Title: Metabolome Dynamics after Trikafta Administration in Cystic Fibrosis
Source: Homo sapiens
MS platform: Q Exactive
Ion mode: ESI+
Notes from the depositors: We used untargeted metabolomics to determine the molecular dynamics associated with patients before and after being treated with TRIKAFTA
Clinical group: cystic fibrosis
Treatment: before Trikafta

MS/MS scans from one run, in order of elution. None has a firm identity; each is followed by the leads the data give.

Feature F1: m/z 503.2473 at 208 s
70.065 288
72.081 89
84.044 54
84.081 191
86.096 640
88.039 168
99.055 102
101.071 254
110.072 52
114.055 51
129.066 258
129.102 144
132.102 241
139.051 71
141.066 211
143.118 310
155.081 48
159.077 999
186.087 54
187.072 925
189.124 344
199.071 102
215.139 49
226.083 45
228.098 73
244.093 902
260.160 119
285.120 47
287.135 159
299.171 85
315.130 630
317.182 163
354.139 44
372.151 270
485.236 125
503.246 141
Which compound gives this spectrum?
Ion C20H35N6O9+, likely [M+H]+ of C20H34N6O9; structure open. (p = 0.78).
Annotated peaks: 503.246: C20H35N6O9+ (precursor); 485.236: C20H33N6O8+ (H2O lost); 372.151: C14H22N5O7+ (C6H13NO2 lost); 317.182: C13H25N4O5+ (C7H10N2O4 lost); 315.130: C12H19N4O6+ (C8H16N2O3 lost); 285.120: C11H17N4O5+; 260.160: C11H22N3O4+; 244.093: C9H14N3O5+; 228.098: C9H14N3O4+; 226.083: C9H12N3O4+; 215.139: C10H19N2O3+; 199.071: C8H11N2O4+; 189.124: C8H17N2O3+; 187.072: C7H11N2O4+; 186.087: C7H12N3O3+; 159.077: C6H11N2O3+; 155.081: C7H11N2O2+; 143.118: C7H15N2O+; 141.066: C6H9N2O2+; 139.051: C6H7N2O2+; 132.102: C6H14NO2+; 129.102: C6H13N2O+; 129.066: C5H9N2O2+; 114.055: C5H8NO2+; 110.072: C5H8N3+; 101.071: C4H9N2O+; 99.055: C4H7N2O+; 88.039: C3H6NO2+; 86.096: C5H12N+; 84.081: C5H10N+; 84.044: C4H6NO+; 72.081: C4H10N+; 70.065: C4H8N+

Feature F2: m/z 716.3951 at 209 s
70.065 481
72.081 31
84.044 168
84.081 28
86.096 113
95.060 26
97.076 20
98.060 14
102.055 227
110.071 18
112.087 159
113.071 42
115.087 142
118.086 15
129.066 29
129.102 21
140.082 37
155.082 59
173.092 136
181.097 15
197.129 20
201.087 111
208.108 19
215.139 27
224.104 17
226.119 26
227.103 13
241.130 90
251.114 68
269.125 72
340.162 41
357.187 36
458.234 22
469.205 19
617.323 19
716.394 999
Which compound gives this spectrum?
Ion C30H54N9O11+, likely [M+H]+ of C30H53N9O11; structure open. (p = 0.76).
Annotated peaks: 716.394: C30H54N9O11+ (precursor); 241.130: C10H17N4O3+; 226.119: C10H16N3O3+; 215.139: C10H19N2O3+; 201.087: C8H13N2O4+; 197.129: C10H17N2O2+; 173.092: C7H13N2O3+; 155.082: C7H11N2O2+; 140.082: C6H10N3O+; 129.102: C6H13N2O+; 129.066: C5H9N2O2+; 115.087: C5H11N2O+; 113.071: C5H9N2O+; 112.087: C5H10N3+; 102.055: C4H8NO2+; 97.076: C5H9N2+; 95.060: C5H7N2+; 86.096: C5H12N+; 84.081: C5H10N+; 84.044: C4H6NO+; 72.081: C4H10N+; 70.065: C4H8N+

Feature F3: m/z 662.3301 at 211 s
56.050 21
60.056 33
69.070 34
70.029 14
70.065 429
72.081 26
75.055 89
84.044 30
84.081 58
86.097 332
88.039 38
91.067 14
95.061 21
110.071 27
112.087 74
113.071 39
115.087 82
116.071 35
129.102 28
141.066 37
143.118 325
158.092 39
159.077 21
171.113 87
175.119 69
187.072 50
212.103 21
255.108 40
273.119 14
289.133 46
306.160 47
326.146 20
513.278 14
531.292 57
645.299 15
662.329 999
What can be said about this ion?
Small ions: 171.113 C8H15N2O2+, 158.092 C6H12N3O2+, 143.118 C7H15N2O+, 141.066 C6H9N2O2+, 129.102 C6H13N2O+, 116.071 C5H10NO2+, 115.087 C5H11N2O+, 113.071 C5H9N2O+, 112.087 C5H10N3+, 110.071 C5H8N3+, 88.039 C3H6NO2+, 86.097 C5H12N+, 84.081 C5H10N+, 84.044 C4H6NO+, 75.055 C2H7N2O+, 72.081 C4H10N+, 70.065 C4H8N+, 69.070 C5H9+. Commonly read as 86.097 (leucine or isoleucine immonium), 70.065 (proline immonium), though other structures fit.

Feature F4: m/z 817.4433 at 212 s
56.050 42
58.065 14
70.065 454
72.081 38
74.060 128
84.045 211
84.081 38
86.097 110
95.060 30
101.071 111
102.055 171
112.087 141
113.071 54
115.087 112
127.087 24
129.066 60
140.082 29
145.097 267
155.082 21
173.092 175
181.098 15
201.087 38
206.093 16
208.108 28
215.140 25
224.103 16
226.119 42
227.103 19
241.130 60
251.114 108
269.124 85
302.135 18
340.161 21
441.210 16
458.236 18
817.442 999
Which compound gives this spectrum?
Ion C34H61N10O13+, likely [M+H]+ of C34H60N10O13; structure open. Class: Carboxylic acids and derivatives. (p = 0.87).
Annotated peaks: 817.442: C34H61N10O13+ (precursor); 226.119: C10H16N3O3+; 215.140: C10H19N2O3+; 208.108: C10H14N3O2+; 201.087: C8H13N2O4+; 173.092: C7H13N2O3+; 155.082: C7H11N2O2+; 145.097: C6H13N2O2+; 140.082: C6H10N3O+; 129.066: C5H9N2O2+; 127.087: C6H11N2O+; 115.087: C5H11N2O+; 113.071: C5H9N2O+; 112.087: C5H10N3+; 102.055: C4H8NO2+; 101.071: C4H9N2O+; 95.060: C5H7N2+; 86.097: C5H12N+; 84.081: C5H10N+; 84.045: C4H6NO+; 74.060: C3H8NO+; 72.081: C4H10N+; 70.065: C4H8N+; 56.050: C3H6N+

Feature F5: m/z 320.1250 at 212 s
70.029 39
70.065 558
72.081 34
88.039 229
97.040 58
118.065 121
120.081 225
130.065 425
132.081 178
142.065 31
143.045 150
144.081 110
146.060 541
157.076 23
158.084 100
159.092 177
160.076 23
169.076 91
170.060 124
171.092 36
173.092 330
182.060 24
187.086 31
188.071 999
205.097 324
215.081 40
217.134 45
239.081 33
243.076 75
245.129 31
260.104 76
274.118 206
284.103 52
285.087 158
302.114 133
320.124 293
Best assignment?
Tentatively aspartyltryptophan, NC(CC(=O)O)C(=O)NC(Cc1c[nH]c2ccccc12)C(=O)O or a related isomer (C15H17N3O5, [M+H]+). Class: Carboxylic acids and derivatives. (p = 0.70).
Annotated peaks: 320.124: C15H18N3O5+ (precursor); 302.114: C15H16N3O4+ (H2O lost); 285.087: C15H13N2O4+ (H2O + NH3 lost); 284.103: C15H14N3O3+ (2 H2O lost); 274.118: C14H16N3O3+ (CH2O2 lost); 260.104: C13H14N3O3+ (C2H4O2 lost); 243.076: C13H11N2O3+ (C2H7NO2 lost); 217.134: C13H17N2O+ (C2HNO4 lost); 205.097: C11H13N2O2+ (C4H5NO3 lost); 188.071: C11H10NO2+ (C4H8N2O3 lost); 173.092: C7H13N2O3+ (C8H5NO2 lost); 170.060: C11H8NO+ (C4H10N2O4 lost); 169.076: C11H9N2+ (C4H9NO5 lost); 159.092: C10H11N2+ (C5H7NO5 lost); 158.084: C10H10N2+•; 146.060: C9H8NO+ (C6H10N2O4 lost); 144.081: C10H10N+ (C5H8N2O5 lost); 143.045: C5H7N2O3+ (C10H11NO2 lost); 132.081: C9H10N+ (C6H8N2O5 lost); 130.065: C9H8N+ (C6H10N2O5 lost); 120.081: C8H10N+; 118.065: C8H8N+; 97.040: C4H5N2O+; 88.039: C3H6NO2+; 70.065: C4H8N+
Chance of each structure for C15H17N3O5 [M+H]+: aspartyltryptophan, NC(CC(=O)O)C(=O)NC(Cc1c[nH]c2ccccc12)C(=O)O: 0.70; NC(CC(=O)NC(Cc1c[nH]c2ccccc12)C(=O)O)C(=O)O: 0.03; other: 0.27

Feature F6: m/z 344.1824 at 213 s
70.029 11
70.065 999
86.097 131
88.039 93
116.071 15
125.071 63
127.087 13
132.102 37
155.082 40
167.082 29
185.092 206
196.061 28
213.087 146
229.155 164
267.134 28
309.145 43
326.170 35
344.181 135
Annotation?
Tentatively Asp-Pro-Ile, CCC(C)C(NC(=O)C1CCCN1C(=O)C(N)CC(=O)O)C(=O)O or a related isomer (C15H25N3O6, [M+H]+). Class: Carboxylic acids and derivatives. (p = 0.52).
Annotated peaks: 344.181: C15H26N3O6+ (precursor); 309.145: C15H21N2O5+ (H2O + NH3 lost); 229.155: C11H21N2O3+ (C4H5NO3 lost); 213.087: C9H13N2O4+ (C6H13NO2 lost); 185.092: C8H13N2O3+ (C7H13NO3 lost); 155.082: C7H11N2O2+ (C8H15NO4 lost); 125.071: C6H9N2O+; 88.039: C3H6NO2+; 86.097: C5H12N+; 70.065: C4H8N+
Chance of each structure for C15H25N3O6 [M+H]+: Asp-Pro-Ile, CCC(C)C(NC(=O)C1CCCN1C(=O)C(N)CC(=O)O)C(=O)O: 0.24; Asp-Pro-Leu, CC(C)CC(NC(=O)C1CCCN1C(=O)C(N)CC(=O)O)C(=O)O: 0.16; other: 0.60

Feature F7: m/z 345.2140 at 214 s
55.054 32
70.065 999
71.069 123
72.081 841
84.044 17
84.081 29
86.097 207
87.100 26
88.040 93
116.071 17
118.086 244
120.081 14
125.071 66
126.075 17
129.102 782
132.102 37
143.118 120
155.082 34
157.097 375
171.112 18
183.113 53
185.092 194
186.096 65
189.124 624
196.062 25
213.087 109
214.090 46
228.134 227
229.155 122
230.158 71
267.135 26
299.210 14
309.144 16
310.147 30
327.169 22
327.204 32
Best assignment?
Tentative composition C15H29N4O5+. (p = 0.54).
Annotated peaks: 229.155: C11H21N2O3+ (C4H8N2O2 lost); 228.134: C10H18N3O3+ (C5H11NO2 lost); 213.087: C9H13N2O4+ (C6H16N2O lost); 189.124: C8H17N2O3+ (C7H12N2O2 lost); 185.092: C8H13N2O3+ (C7H16N2O2 lost); 183.113: C9H15N2O2+ (C6H14N2O3 lost); 157.097: C7H13N2O2+ (C8H16N2O3 lost); 143.118: C7H15N2O+; 129.102: C6H13N2O+; 125.071: C6H9N2O+; 118.086: C5H12NO2+; 88.040: C3H6NO2+; 86.097: C5H12N+; 72.081: C4H10N+; 70.065: C4H8N+

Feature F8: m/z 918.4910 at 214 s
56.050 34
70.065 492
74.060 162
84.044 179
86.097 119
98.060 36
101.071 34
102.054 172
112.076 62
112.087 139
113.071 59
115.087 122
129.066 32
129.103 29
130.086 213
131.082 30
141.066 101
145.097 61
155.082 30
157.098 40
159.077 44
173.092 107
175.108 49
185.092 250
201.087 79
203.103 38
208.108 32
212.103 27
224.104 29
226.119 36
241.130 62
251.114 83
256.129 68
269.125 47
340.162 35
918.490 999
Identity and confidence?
Tentative composition C38H68N11O15+. (p = 0.56).
Annotated peaks: 918.490: C38H68N11O15+ (precursor); 256.129: C11H18N3O4+; 241.130: C10H17N4O3+; 226.119: C10H16N3O3+; 212.103: C9H14N3O3+; 208.108: C10H14N3O2+; 201.087: C8H13N2O4+; 185.092: C8H13N2O3+; 175.108: C7H15N2O3+; 173.092: C7H13N2O3+; 159.077: C6H11N2O3+; 157.098: C7H13N2O2+; 155.082: C7H11N2O2+; 145.097: C6H13N2O2+; 141.066: C6H9N2O2+; 131.082: C5H11N2O2+; 130.086: C6H12NO2+; 129.103: C6H13N2O+; 129.066: C5H9N2O2+; 115.087: C5H11N2O+; 113.071: C5H9N2O+; 112.087: C5H10N3+; 112.076: C6H10NO+; 102.054: C4H8NO2+; 101.071: C4H9N2O+; 98.060: C5H8NO+; 86.097: C5H12N+; 84.044: C4H6NO+; 74.060: C3H8NO+; 70.065: C4H8N+; 56.050: C3H6N+

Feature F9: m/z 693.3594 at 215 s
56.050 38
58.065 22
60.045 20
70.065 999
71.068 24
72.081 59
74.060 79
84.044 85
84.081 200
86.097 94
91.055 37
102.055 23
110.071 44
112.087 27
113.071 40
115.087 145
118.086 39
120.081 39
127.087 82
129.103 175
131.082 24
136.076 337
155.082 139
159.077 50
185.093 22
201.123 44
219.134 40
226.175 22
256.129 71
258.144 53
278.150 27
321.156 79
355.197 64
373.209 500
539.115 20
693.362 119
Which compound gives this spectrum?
Ion C31H49N8O10+, likely [M+H]+ of C31H48N8O10; structure open. Class: Carboxylic acids and derivatives. (p = 0.79).
Annotated peaks: 693.362: C31H49N8O10+ (precursor); 258.144: C11H20N3O4+; 256.129: C11H18N3O4+; 219.134: C9H19N2O4+; 201.123: C9H17N2O3+; 159.077: C6H11N2O3+; 155.082: C7H11N2O2+; 136.076: C8H10NO+; 129.103: C6H13N2O+; 127.087: C6H11N2O+; 115.087: C5H11N2O+; 110.071: C5H8N3+; 86.097: C5H12N+; 84.081: C5H10N+; 84.044: C4H6NO+; 74.060: C3H8NO+; 72.081: C4H10N+; 70.065: C4H8N+

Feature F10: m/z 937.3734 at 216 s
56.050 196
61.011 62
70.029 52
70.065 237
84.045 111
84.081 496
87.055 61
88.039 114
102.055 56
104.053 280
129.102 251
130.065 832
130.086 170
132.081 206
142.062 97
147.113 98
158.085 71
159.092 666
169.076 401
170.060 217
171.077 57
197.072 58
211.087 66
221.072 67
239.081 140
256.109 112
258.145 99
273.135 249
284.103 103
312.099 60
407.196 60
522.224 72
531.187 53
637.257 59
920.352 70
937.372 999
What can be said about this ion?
Small ions: 159.092 C10H11N2+, 147.113 C6H15N2O2+, 132.081 C9H10N+, 130.065 C9H8N+, 129.102 C6H13N2O+, 102.055 C4H8NO2+, 88.039 C3H6NO2+, 87.055 C3H7N2O+, 84.081 C5H10N+, 84.045 C4H6NO+, 70.065 C4H8N+, 70.029 C3H4NO+, 56.050 C3H6N+. Commonly read as 159.092 (tryptophan immonium), 130.065 (indole methylene), 84.081 (lysine or pipecolate immonium), though other structures fit.

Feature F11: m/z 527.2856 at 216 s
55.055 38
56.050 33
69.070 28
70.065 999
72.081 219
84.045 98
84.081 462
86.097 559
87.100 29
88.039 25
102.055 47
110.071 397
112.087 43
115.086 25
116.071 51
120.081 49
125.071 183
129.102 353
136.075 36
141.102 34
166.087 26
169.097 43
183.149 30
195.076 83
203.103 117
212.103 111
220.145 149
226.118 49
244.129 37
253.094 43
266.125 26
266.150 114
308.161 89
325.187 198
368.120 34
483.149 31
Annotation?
Small ions: 129.102 C6H13N2O+, 125.071 C6H9N2O+, 116.071 C5H10NO2+, 110.071 C5H8N3+, 86.097 C5H12N+, 84.081 C5H10N+, 84.045 C4H6NO+, 72.081 C4H10N+, 70.065 C4H8N+. Commonly read as 110.071 (histidine immonium), 86.097 (leucine or isoleucine immonium), 84.081 (lysine or pipecolate immonium), though other structures fit.

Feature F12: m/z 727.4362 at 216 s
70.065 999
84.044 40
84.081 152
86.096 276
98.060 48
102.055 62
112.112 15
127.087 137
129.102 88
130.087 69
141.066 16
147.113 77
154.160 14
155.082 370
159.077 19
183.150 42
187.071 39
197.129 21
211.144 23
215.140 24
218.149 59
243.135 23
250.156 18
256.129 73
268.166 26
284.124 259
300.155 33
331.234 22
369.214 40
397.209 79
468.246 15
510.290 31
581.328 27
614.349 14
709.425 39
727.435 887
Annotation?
Tentative formulas, best first: C33H59N8O10+ (score 0.11, explains 100%). Small ions: 155.082 C7H11N2O2+, 147.113 C6H15N2O2+, 130.087 C6H12NO2+, 129.102 C6H13N2O+, 127.087 C6H11N2O+, 102.055 C4H8NO2+, 86.096 C5H12N+, 84.081 C5H10N+, 70.065 C4H8N+. Commonly read as 86.096 (leucine or isoleucine immonium), 84.081 (lysine or pipecolate immonium), 70.065 (proline immonium), though other structures fit.

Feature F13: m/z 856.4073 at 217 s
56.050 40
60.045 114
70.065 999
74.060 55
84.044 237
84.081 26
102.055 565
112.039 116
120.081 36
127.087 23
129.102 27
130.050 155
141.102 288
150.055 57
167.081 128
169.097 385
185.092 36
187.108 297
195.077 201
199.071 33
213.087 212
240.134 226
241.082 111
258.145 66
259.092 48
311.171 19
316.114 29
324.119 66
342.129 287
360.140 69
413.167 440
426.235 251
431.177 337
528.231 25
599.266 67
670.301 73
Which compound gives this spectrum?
Tentative composition C36H58N9O15+. (p = 0.66).
Annotated peaks: 670.301: C23H44N9O14+ (C13H14O lost); 259.092: C10H15N2O6+; 258.145: C11H20N3O4+; 241.082: C10H13N2O5+; 240.134: C11H18N3O3+; 213.087: C9H13N2O4+; 195.077: C9H11N2O3+; 187.108: C8H15N2O3+; 169.097: C8H13N2O2+; 167.081: C8H11N2O2+; 150.055: C8H8NO2+; 141.102: C7H13N2O+; 130.050: C5H8NO3+; 112.039: C5H6NO2+; 102.055: C4H8NO2+; 84.044: C4H6NO+; 74.060: C3H8NO+; 70.065: C4H8N+; 60.045: C2H6NO+
Chance of each structure for C36H57N9O15 [M+H]+: CC(=O)NC(CO)C(=O)NC(CCC(=O)O)C(=O)NC(C(=O)NC(C)C(=O)N1CCCC1C(=O)NC(C)C(=O)NC(C)C(=O)N1CCCC1C(=O)NC(C)C(=O)O)C(C)O (in silico): 0.12; other: 0.88

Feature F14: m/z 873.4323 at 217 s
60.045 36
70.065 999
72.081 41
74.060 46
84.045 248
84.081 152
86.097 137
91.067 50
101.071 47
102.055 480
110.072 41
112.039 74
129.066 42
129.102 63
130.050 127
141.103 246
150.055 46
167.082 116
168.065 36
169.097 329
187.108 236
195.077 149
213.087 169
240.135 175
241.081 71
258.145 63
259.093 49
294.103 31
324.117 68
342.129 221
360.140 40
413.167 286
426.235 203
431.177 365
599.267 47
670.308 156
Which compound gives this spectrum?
Small ions: 167.082 C8H11N2O2+, 141.103 C7H13N2O+, 130.050 C5H8NO3+, 129.102 C6H13N2O+, 112.039 C5H6NO2+, 102.055 C4H8NO2+, 86.097 C5H12N+, 84.081 C5H10N+, 84.045 C4H6NO+, 70.065 C4H8N+. Commonly read as 84.081 (lysine or pipecolate immonium), 84.045 (glutamate or glutamine fragment), 70.065 (proline immonium), though other structures fit.

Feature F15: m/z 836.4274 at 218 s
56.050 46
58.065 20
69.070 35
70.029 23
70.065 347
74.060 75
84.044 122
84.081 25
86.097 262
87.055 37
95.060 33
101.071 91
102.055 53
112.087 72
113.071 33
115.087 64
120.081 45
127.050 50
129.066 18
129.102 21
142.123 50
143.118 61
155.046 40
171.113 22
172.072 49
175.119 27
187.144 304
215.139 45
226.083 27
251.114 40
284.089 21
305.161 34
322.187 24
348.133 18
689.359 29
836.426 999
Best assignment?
Small ions: 172.072 C6H10N3O3+, 155.046 C6H7N2O3+, 143.118 C7H15N2O+, 142.123 C8H16NO+, 129.102 C6H13N2O+, 129.066 C5H9N2O2+, 127.050 C5H7N2O2+, 120.081 C8H10N+, 115.087 C5H11N2O+, 113.071 C5H9N2O+, 112.087 C5H10N3+, 102.055 C4H8NO2+, 101.071 C4H9N2O+, 95.060 C5H7N2+, 87.055 C3H7N2O+, 86.097 C5H12N+, 84.081 C5H10N+, 84.044 C4H6NO+, 74.060 C3H8NO+, 70.065 C4H8N+, 70.029 C3H4NO+, 69.070 C5H9+, 58.065 C3H8N+, 56.050 C3H6N+. Commonly read as 86.097 (leucine or isoleucine immonium), 84.044 (glutamate or glutamine fragment), 70.065 (proline immonium), though other structures fit.
